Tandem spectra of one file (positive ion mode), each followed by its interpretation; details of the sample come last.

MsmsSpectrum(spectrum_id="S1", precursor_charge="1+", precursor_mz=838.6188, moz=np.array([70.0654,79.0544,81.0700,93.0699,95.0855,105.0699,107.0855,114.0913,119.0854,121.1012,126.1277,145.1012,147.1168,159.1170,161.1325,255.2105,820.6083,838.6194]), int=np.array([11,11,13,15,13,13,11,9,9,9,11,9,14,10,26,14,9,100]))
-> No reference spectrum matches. No confident formula. Precursor loses H2O to 820.6083. Low-mass fragments fit 161.1325 C12H17+, 159.1170 C12H15+, 147.1168 C11H15+, 145.1012 C11H13+, 126.1277 C8H16N+, 121.1012 C9H13+, 119.0854 C9H11+, 114.0913 C6H12NO+, 107.0855 C8H11+, 105.0699 C8H9+, 95.0855 C7H11+, 93.0699 C7H9+, 81.0700 C6H9+, 79.0544 C6H7+, 70.0654 C4H8N+. Retention time: 620 s.

MsmsSpectrum(spectrum_id="S2", precursor_mz=351.2162, moz=np.array([79.0544,81.0700,91.0542,93.0699,95.0856,105.0699,107.0855,109.1011,119.0855,121.1011,133.1012,135.1167,147.1168,161.1326,259.2054,287.1640,293.1743,351.2146]), int=np.array([41,52,34,64,34,37,51,29,39,33,35,30,36,29,63,34,30,100]), ann=["C6H7+","C6H9+","C7H7+","C7H9+","C7H11+","C8H9+","C8H11+","C8H13+","C9H11+","C9H13+","C10H13+","C10H15+","C11H15+","C12H17+ loss of C8H14O5","C18H27O+ loss of C2H4O4","C18H23O3+ loss of C2H8O2","C17H25O4+ loss of C3H6O","precursor"])
-> Ion formula C20H31O5+; adduct and structure open. A better scan would help confirm this. Estimated probability 0.97. Retention time: 618 s.

MsmsSpectrum(spectrum_id="S3", precursor_mz=291.1949, moz=np.array([79.0543,81.0700,88.0757,91.0541,93.0699,95.0855,105.0698,107.0491,109.0648,117.0697,119.0851,131.0854,135.0803,149.0961,242.2477,243.2511,273.1844,291.1952]), int=np.array([23,28,55,22,25,20,23,40,23,19,24,23,24,36,38,94,36,100]), ann=["C6H7+","C6H9+","","C7H7+","C7H9+ loss of C11H18O3","C7H11+ loss of C11H16O3","C8H9+ loss of C10H18O3","C7H7O+ loss of C11H20O2","C7H9O+ loss of C11H18O2","C9H9+ loss of C9H18O3","C9H11+ loss of C9H16O3","C10H11+ loss of C8H16O3","C9H11O+ loss of C9H16O2","C10H13O+ loss of C8H14O2","","","C18H25O2+ loss of H2O","precursor"])
-> Ion formula probably C18H27O3+. Estimated probability 0.78. Retention time: 568 s.

MsmsSpectrum(spectrum_id="S4", precursor_charge="1+", precursor_mz=362.2904, moz=np.array([71.0495,71.0858,81.0700,83.0857,91.0542,93.0697,95.0855,97.1012,107.0856,109.1012,123.1169,125.0962,151.1121,155.1069,155.1431,173.1173,189.1120,277.2163]), int=np.array([100,7,54,8,8,8,10,19,7,53,22,19,7,28,91,99,22,24]), ann=["C4H7O+","C5H11+","C6H9+","C6H11+","C7H7+","C7H9+","C7H11+","C7H13+","C8H11+","C8H13+","C9H15+","C8H13O+","C10H15O+","C9H15O2+","C10H19O+","C9H17O3+ loss of C10H23NO2","C9H17O4+ loss of C10H23NO","C18H29O2+ loss of CH11NO3"])
-> A weak lead: FA 19:1;O3, C19H36O5, [M+NH4]+. Estimated probability 0.64. Retention time: 636 s.

MsmsSpectrum(spectrum_id="S5", precursor_charge="1+", precursor_mz=338.2684, moz=np.array([72.0811,79.0544,81.0338,81.0700,83.0857,93.0700,95.0856,98.0600,107.0853,124.0754,140.1433,145.0284,177.0545,198.1487,227.1522,292.2265,320.2583,338.2686]), int=np.array([11,3,2,7,2,4,3,5,2,2,4,5,12,2,4,2,8,100]), ann=["C4H10N+","C6H7+","C5H5O+","C6H9+","C6H11+","C7H9+","C7H11+","C5H8NO+","C8H11+","C7H10NO+","C9H18N+ loss of C11H18O3","","","C11H20NO2+ loss of C9H16O","","C18H30NO2+ loss of C2H6O","C20H34NO2+ loss of H2O","precursor"])
-> Ion formula C20H36NO3+; adduct and structure open. Estimated probability 1.00. Retention time: 549 s.

MsmsSpectrum(spectrum_id="S6", precursor_mz=424.3055, moz=np.array([79.0544,81.0700,86.0965,93.0699,95.0855,97.1012,107.0855,109.1011,121.1011,125.0964,194.1174,250.1801,268.1904,270.2060,360.2906,378.3005,407.2043,424.3056]), int=np.array([8,11,14,9,10,5,9,6,5,5,9,9,8,6,7,82,30,100]), ann=["C6H7+","C6H9+","C5H12N+","C7H9+","C7H11+","C7H13+","C8H11+","C8H13+","C9H13+","C8H13O+","C11H16NO2+","C15H24NO2+ loss of C9H18O3","C15H26NO3+ loss of C9H16O2","C15H28NO3+ loss of C9H14O2","C23H38NO2+ loss of CH2O2 + H2O","C23H40NO3+ loss of CH2O2","","precursor"])
-> Likely formula C24H41NO5 ([M+H]+, ion C24H42NO5+). Estimated probability 0.89. Retention time: 612 s.

MsmsSpectrum(spectrum_id="S7", precursor_charge="1+", precursor_mz=425.2144, moz=np.array([79.0543,81.0699,86.0961,91.0542,93.0699,95.0856,105.0700,107.0853,109.1011,119.0855,133.1010,244.0498,361.1612,363.2140,378.3008,379.3032,407.2040,425.2139]), int=np.array([3,5,3,2,3,4,3,4,3,2,2,3,3,11,10,10,100,78]), ann=["","C6H9+","","","","C7H11+","","","","","","","","C19H32NaO5+ loss of CH2O3","","","C20H32NaO7+ loss of H2O","precursor"])
-> Likely formula C20H34O8 ([M+Na]+, ion C20H34NaO8+). Estimated probability 0.85. Retention time: 615 s.

MsmsSpectrum(spectrum_id="S8", precursor_charge="1+", precursor_mz=460.3257, moz=np.array([84.0433,86.0589,87.0429,95.0843,98.0588,100.0745,102.0537,109.1011,130.0499,130.1226,136.0618,148.0602,173.1174,198.1488,216.1595,293.2104,442.3170,447.3454]), int=np.array([9,40,15,11,10,3,3,4,10,13,16,8,3,100,100,10,11,4]), ann=["","","","","","","","C8H13+","C5H8NO3+","C7H16NO+","","C5H10NO4+","","C11H20NO2+","C11H22NO3+","","C24H44NO6+ loss of H2O",""])
-> Ion formula probably C24H46NO7+. Estimated probability 0.89. Retention time: 546 s.

MsmsSpectrum(spectrum_id="S9", precursor_charge="1+", precursor_mz=366.2922, moz=np.array([91.0543,117.0697,119.0857,210.2213,238.2531,240.2688,246.1982,274.2296,330.3155,366.2923]), int=np.array([88,3,36,1,31,1,2,5,66,100]), ann=["C7H7+","","C9H11+","","C16H32N+ loss of C7H9Cl","","","C16H33ClN+ loss of C7H8","C23H40N+ loss of HCl","precursor"])
-> Likely formula C23H40ClN ([M+H]+, ion C23H41ClN+). Likely class: Benzene and substituted derivatives. Estimated probability 0.71. Retention time: 631 s.

MsmsSpectrum(spectrum_id="S10", precursor_charge="1+", precursor_mz=392.3524, moz=np.array([81.0337,81.0700,84.0809,91.0542,93.0698,117.0697,119.0855,136.0618,154.1227,193.1223,254.2475,256.2616,266.2839,272.2581,282.2786,284.2938,300.2889,392.3528]), int=np.array([1,1,3,53,1,3,67,11,2,1,2,1,2,6,6,3,12,100]), ann=["","","C5H10N+","C7H7+","","C9H9+","C9H11+","","","","","","","C16H34NO2+ loss of C9H12","C18H36NO+ loss of C7H10O","C18H38NO+ loss of C7H8O","C18H38NO2+ loss of C7H8","precursor"])
-> Ion formula probably C25H46NO2+. Estimated probability 0.57. Retention time: 544 s.

MsmsSpectrum(spectrum_id="S11", precursor_charge="1+", precursor_mz=307.1896, moz=np.array([79.0544,81.0700,83.0493,91.0542,93.0699,95.0856,105.0699,107.0855,109.1012,111.0441,119.0856,121.1012,131.0855,133.1012,159.1169,215.1796,261.1847,289.1787]), int=np.array([44,64,88,38,54,51,37,33,27,100,39,28,30,38,26,29,35,46]), ann=["C6H7+","C6H9+","C5H7O+","C7H7+","C7H9+","C7H11+","C8H9+","C8H11+","C8H13+ loss of C10H14O4","C6H7O2+ loss of C12H20O2","C9H11+ loss of C9H16O4","C9H13+ loss of C9H14O4","C10H11+ loss of C8H16O4","C10H13+ loss of C8H14O4","C12H15+ loss of C6H12O4","C16H23+ loss of C2H4O4","C17H25O2+ loss of CH2O2","C18H25O3+ loss of H2O"])
-> A weak lead: FA 18:5;O2, C18H26O4, [M+H]+. Estimated probability 0.50. Retention time: 660 s.

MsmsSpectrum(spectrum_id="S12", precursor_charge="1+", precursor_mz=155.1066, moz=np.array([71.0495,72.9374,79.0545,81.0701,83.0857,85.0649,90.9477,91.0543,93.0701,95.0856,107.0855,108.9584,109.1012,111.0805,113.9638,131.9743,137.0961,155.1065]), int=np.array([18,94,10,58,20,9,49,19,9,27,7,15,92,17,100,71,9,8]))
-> Likely formula C9H14O2 ([M+H]+, ion C9H15O2+). Much of the strong signal is not assigned to this ion. Retention time: 652 s.

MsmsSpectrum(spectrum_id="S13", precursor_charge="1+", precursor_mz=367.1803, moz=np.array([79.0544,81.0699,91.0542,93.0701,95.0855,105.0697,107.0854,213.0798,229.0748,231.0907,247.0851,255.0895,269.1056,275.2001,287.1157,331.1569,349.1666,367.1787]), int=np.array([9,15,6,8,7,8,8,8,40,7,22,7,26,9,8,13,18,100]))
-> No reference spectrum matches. No confident formula. Low-mass fragments fit 107.0854 C8H11+, 105.0697 C8H9+, 95.0855 C7H11+, 93.0701 C7H9+, 91.0542 C7H7+, 81.0699 C6H9+, 79.0544 C6H7+. Retention time: 584 s.

MsmsSpectrum(spectrum_id="S14", precursor_mz=366.2923, moz=np.array([79.0544,81.0700,91.0543,92.0262,93.0702,95.0856,107.0855,109.1011,119.0855,153.0465,173.1173,238.2531,240.2685,274.2295,320.1861,330.3148,348.1335,366.2926]), int=np.array([2,3,100,7,2,3,2,3,5,5,2,7,5,18,2,4,4,97]), ann=["","","C7H7+","C3H7ClN+","","","","","C9H11+","C9H10Cl+","","C16H32N+ loss of C7H9Cl","C16H34N+ loss of C7H7Cl","C16H33ClN+ loss of C7H8","","","","precursor"])
-> Likely formula C23H41ClN ([M]+, ion C23H41ClN+). Estimated probability 0.85. Retention time: 649 s.
Possible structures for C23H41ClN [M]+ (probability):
  0.11 CCCCCCCCCCCCCC(Cl)[N+](C)(C)Cc1ccccc1 (in silico)
  0.04 CCCCCCCCCCCCC(Cl)C[N+](C)(C)Cc1ccccc1 (in silico)
  0.85 none of these

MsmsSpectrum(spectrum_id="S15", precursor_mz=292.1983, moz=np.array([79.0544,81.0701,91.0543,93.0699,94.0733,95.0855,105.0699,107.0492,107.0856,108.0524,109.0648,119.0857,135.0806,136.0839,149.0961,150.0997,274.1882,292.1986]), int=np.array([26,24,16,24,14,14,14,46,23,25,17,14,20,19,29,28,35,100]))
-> Ion formula C18H27O3+; adduct and structure open. What was isolated is the M+1 isotope of that ion. Estimated probability 0.98. Retention time: 645 s.

MsmsSpectrum(spectrum_id="S16", precursor_mz=366.2921, moz=np.array([91.0542,117.0699,119.0856,210.2216,212.2370,246.1983,330.3151,366.2928]), int=np.array([11,4,100,8,2,5,5,38]), ann=["C7H7+","","C9H11+","C14H28N+ loss of C9H13Cl","","C14H29ClN+ loss of C9H12","C23H40N+ loss of HCl","precursor"])
-> Ion formula probably C23H41ClN+. Estimated probability 0.82. Retention time: 622 s.

MsmsSpectrum(spectrum_id="S17", precursor_charge="1+", precursor_mz=321.2421, moz=np.array([79.0544,81.0700,83.0857,91.0543,93.0700,95.0491,95.0856,97.1012,105.0699,107.0855,109.0648,119.0856,125.0962,133.1012,145.1013,149.0963,275.2003,321.2423]), int=np.array([37,48,26,31,34,23,28,27,34,51,22,35,29,26,23,22,100,26]), ann=["C6H7+","C6H9+","C6H11+","C7H7+","C7H9+","C6H7O+","C7H11+","C7H13+","C8H9+","C8H11+","C7H9O+","C9H11+","C8H13O+ loss of C12H20O2","C10H13+ loss of C10H20O3","C11H13+ loss of C9H20O3","C10H13O+ loss of C10H20O2","C18H27O2+ loss of C2H6O","precursor"])
-> A weak lead: FA 18:4;O ethyl ester, C20H32O3, [M+H]+. Estimated probability 0.69. Retention time: 660 s.

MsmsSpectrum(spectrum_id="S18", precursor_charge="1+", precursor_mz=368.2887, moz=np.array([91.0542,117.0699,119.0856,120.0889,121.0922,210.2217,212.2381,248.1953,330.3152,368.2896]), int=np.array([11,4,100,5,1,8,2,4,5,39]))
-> Ion formula probably C23H41ClN+. What was isolated is the M+2 isotope of that ion. Estimated probability 0.69. Retention time: 623 s.

MsmsSpectrum(spectrum_id="S19", precursor_charge="1+", precursor_mz=321.2423, moz=np.array([79.0544,81.0701,83.0856,91.0542,93.0699,95.0856,97.1012,105.0700,107.0856,119.0856,121.1012,125.0963,133.1011,145.1011,147.1171,149.0963,275.2003,321.2426]), int=np.array([37,46,23,26,35,27,20,29,61,30,25,23,25,21,21,32,100,27]), ann=["C6H7+","C6H9+","C6H11+","C7H7+","C7H9+","C7H11+","C7H13+","C8H9+","C8H11+","C9H11+","C9H13+","C8H13O+ loss of C12H20O2","C10H13+ loss of C10H20O3","C11H13+ loss of C9H20O3","C11H15+ loss of C9H18O3","C10H13O+ loss of C10H20O2","C18H27O2+ loss of C2H6O","precursor"])
-> A weak lead: FA 18:4;O ethyl ester, C20H32O3, [M+H]+. Estimated probability 0.69. Retention time: 651 s.

MsmsSpectrum(spectrum_id="S20", precursor_charge="1+", precursor_mz=376.3575, moz=np.array([91.0542,117.0699,119.0856,136.0617,205.0840,256.2633,258.2792,376.3578]), int=np.array([12,4,100,5,1,11,2,49]), ann=["C7H7+","","C9H11+","","","C16H34NO+ loss of C9H12","","precursor"])
-> Likely formula C25H46NO ([M]+, ion C25H46NO+). Estimated probability 0.76. Retention time: 589 s.
Possible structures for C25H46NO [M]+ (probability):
  0.15 CCc1ccc(C[N+](C)(C)CCCCCCCCCCCCCCO)cc1 (in silico)
  0.85 none of these

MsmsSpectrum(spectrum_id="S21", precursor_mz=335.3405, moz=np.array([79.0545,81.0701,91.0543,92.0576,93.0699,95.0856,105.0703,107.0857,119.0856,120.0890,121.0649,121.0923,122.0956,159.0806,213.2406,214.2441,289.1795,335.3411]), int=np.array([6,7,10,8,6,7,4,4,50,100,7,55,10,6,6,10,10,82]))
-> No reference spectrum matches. No confident formula. Low-mass fragments fit 121.0649 C8H9O+, 119.0856 C9H11+, 95.0856 C7H11+, 93.0699 C7H9+, 91.0543 C7H7+, 81.0701 C6H9+, 79.0545 C6H7+. Retention time: 640 s.

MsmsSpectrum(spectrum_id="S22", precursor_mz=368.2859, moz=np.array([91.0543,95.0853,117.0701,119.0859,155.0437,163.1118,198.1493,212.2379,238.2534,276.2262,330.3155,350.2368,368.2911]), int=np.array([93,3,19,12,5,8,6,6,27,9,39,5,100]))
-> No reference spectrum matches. No confident formula. Low-mass fragments fit 163.1118 C11H15O+, 119.0859 C9H11+, 117.0701 C9H9+, 91.0543 C7H7+. Retention time: 637 s.

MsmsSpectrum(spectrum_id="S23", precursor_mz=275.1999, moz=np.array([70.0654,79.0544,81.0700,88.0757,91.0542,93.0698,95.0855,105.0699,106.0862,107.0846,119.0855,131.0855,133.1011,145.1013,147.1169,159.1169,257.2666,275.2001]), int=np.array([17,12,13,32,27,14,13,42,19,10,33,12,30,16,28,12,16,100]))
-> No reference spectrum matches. No confident formula. Low-mass fragments fit 159.1169 C12H15+, 147.1169 C11H15+, 145.1013 C11H13+, 133.1011 C10H13+, 131.0855 C10H11+, 119.0855 C9H11+, 105.0699 C8H9+, 95.0855 C7H11+, 93.0698 C7H9+, 91.0542 C7H7+, 81.0700 C6H9+, 79.0544 C6H7+, 70.0654 C4H8N+. Retention time: 566 s.

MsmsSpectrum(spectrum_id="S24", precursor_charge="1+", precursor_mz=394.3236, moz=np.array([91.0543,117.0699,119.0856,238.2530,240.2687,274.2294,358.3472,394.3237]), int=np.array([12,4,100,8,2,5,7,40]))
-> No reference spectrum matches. No confident formula. Low-mass fragments fit 119.0856 C9H11+, 91.0543 C7H7+. Retention time: 656 s.

MsmsSpectrum(spectrum_id="S25", precursor_charge="1+", precursor_mz=241.1798, moz=np.array([79.0544,81.0701,83.0857,85.0649,91.0543,93.0700,95.0856,97.0649,107.0855,117.0700,121.1013,131.0855,133.1012,135.1169,149.1327,159.1170,177.1275,195.1382]), int=np.array([31,100,18,17,21,72,34,16,36,17,20,14,21,28,67,36,19,26]), ann=["C6H7+ loss of C8H18O3","C6H9+ loss of C8H16O3","C6H11+ loss of C8H14O3","C5H9O+ loss of C9H16O2","C7H7+ loss of C7H18O3","C7H9+ loss of C7H16O3","C7H11+ loss of C7H14O3","C6H9O+ loss of C8H16O2","C8H11+ loss of C6H14O3","C9H9+ loss of C5H16O3","C9H13+ loss of C5H12O3","C10H11+ loss of C4H14O3","","C10H15+ loss of C4H10O3","C11H17+ loss of C3H8O3","C12H15+ loss of C2H10O3","C12H17O+ loss of C2H8O2","C12H19O2+ loss of C2H6O"])
-> A weak lead: FA 12:2;O ethyl ester, C14H24O3, [M+H]+. Estimated probability 0.58. Retention time: 653 s.

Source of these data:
Sample origin: Solanum lycopersicum
MS platform: Q Exactive
Material: Seedling
Time: 24h
Method: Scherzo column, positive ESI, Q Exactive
Extract: methanol-water (1:1)
Project: Tomato Endophyte Positive Mode
